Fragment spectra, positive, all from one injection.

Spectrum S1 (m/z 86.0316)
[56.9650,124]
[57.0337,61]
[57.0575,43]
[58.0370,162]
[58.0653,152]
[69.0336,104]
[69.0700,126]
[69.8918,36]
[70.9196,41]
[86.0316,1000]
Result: Ion formula C4H5O2+; adduct and structure open. What was isolated is the M+1 isotope of that ion. RT 366 s.

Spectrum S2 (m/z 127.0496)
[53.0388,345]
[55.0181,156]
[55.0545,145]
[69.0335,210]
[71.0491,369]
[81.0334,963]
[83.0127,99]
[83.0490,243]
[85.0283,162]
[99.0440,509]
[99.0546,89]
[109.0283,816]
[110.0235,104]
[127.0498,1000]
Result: Ion C5H7N2O2+, likely [M+H]+ of C5H6N2O2; structure open. RT 367 s.

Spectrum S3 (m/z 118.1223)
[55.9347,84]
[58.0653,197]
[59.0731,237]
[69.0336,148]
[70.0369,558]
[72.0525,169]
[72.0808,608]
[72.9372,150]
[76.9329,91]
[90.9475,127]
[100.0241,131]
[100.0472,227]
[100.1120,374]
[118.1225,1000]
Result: Ion C6H16NO+, likely [M+H]+ of C6H15NO; structure open. RT 377 s.

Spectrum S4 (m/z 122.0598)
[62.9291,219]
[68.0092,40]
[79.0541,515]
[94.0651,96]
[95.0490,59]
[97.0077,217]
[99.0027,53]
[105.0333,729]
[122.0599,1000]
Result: Tentatively Benzamide, NC(=O)c1ccccc1 or a related isomer (C7H7NO, [M+H]+). Likely class: Benzene and substituted derivatives. Estimated probability 0.66. RT 378 s.
Peaks: 122.0599 = C7H8NO+ (precursor) | 105.0333 = C7H5O+ loss of NH3 | 95.0490 = C6H7O+ loss of HCN | 94.0651 = C6H8N+ loss of CO | 79.0541 = C6H7+ loss of HNCO
Chance of each structure for C7H7NO [M+H]+: Benzamide, NC(=O)c1ccccc1, p=0.34 | 4-azatricyclo[3.3.0.02,8]oct-6-en-3-one, O=C1NC2C=CC3C1C23, p=0.17 | 2-azabicyclo[2.2.2]octa-5,7-dien-3-one, O=C1NC2C=CC1C=C2, p=0.07 | 5-isocyanatocyclohexa-1,3-diene, O=C=NC1C=CC=CC1, p=0.03 | not listed, p=0.39

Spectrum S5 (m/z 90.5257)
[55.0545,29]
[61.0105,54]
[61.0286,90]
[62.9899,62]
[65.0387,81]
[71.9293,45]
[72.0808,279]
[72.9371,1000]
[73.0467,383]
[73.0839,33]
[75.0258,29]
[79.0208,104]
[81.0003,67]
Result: Not annotated. RT 378 s.

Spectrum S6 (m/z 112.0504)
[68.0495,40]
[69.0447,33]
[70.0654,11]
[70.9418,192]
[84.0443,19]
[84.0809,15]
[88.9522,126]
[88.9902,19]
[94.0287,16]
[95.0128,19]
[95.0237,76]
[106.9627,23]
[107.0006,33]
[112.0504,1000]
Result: Ion C4H6N3O+, likely [M+H]+ of C4H5N3O; structure open. RT 383 s.

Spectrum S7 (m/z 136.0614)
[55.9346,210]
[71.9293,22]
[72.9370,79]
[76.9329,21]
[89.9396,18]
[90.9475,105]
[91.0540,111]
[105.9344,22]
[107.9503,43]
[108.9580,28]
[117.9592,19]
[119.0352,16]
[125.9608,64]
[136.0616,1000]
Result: Reads as inorganic or metal-containing ion. Estimated probability 0.80. RT 384 s.

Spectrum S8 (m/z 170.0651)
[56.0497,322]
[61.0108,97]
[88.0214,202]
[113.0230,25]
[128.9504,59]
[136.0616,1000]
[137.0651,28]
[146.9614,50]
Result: Small ions: 56.0497 C3H6N+. RT 385 s.

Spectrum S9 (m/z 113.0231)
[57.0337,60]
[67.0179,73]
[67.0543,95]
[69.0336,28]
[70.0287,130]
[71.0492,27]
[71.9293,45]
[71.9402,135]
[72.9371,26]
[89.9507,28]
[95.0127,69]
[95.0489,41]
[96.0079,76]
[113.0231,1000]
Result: Ion C5H5O3+, likely [M+H]+ of C5H4O3; structure open. RT 387 s.

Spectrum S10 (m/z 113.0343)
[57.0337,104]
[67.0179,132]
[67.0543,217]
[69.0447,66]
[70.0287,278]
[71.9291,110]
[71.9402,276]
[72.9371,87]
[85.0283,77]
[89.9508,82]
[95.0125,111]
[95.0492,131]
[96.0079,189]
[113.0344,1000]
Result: Ion C4H5N2O2+, likely [M+H]+ of C4H4N2O2; structure open. RT 389 s.

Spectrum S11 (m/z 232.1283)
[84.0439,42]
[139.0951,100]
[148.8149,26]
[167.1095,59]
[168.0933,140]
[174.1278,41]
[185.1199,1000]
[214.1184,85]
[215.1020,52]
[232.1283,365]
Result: Tentative composition C9H18N3O4+. Another ion of the same compound would help confirm this. Much of the strong signal is not assigned to this ion. RT 389 s.

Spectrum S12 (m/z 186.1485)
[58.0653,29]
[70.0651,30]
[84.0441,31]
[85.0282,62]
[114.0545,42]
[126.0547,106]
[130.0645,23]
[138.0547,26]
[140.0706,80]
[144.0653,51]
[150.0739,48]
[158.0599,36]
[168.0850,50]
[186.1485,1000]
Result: Tentative composition C10H20NO2+. RT 390 s.

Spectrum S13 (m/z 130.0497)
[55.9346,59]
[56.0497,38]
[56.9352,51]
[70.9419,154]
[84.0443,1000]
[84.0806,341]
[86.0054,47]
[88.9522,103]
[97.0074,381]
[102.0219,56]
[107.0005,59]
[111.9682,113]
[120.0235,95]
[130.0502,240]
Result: Ion formula C5H8NO3+; adduct and structure open. RT 391 s.

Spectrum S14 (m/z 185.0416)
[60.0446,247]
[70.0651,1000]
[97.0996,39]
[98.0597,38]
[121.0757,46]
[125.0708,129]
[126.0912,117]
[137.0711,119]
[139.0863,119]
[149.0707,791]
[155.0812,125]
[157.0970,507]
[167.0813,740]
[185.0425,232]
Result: No confident match or formula. RT 392 s.

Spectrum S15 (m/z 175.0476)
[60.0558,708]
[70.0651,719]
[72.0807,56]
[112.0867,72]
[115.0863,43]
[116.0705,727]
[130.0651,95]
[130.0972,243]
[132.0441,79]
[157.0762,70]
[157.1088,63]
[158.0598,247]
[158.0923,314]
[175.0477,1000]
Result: Ion formula C7H8N2NaO2+; adduct and structure open. Another ion of the same compound would help confirm this. RT 394 s.

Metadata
Source: Homo sapiens
Run details: material: breast milk; method: LC-MS/MS positive, data-dependent MS2 setting IE2
Study: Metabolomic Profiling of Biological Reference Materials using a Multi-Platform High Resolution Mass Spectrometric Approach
